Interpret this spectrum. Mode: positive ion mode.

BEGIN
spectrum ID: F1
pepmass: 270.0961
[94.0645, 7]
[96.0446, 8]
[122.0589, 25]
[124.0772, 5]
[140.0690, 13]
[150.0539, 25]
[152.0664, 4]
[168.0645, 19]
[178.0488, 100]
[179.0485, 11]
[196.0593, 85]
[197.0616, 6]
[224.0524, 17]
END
Neutral losses: C2H6O to 224.0524. Tentative formulas, best first: C12H16NO6+ (84% of fragment height). If right, neutral C12H15NO6, [M+H]+. Under C12H16NO6+: fragment formulas: 224.0524 C10H10NO5+, 196.0593 C9H10NO4+, 178.0488 C9H8NO3+, 168.0645 C8H10NO3+, 150.0539 C8H8NO2+, 140.0690 C7H10NO2+, 122.0589 C7H8NO+, 96.0446 C5H6NO+, 94.0645 C6H8N+. Eluted at 69 s.

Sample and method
Source given for the study: food metagenome
Instrument: maXis
Study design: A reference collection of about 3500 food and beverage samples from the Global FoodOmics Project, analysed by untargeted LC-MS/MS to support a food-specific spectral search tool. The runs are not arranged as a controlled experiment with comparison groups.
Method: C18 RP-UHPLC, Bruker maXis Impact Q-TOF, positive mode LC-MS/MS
Material: food and beverage
Extract: ethanol
Dataset: Global Foodomics dataset 3500
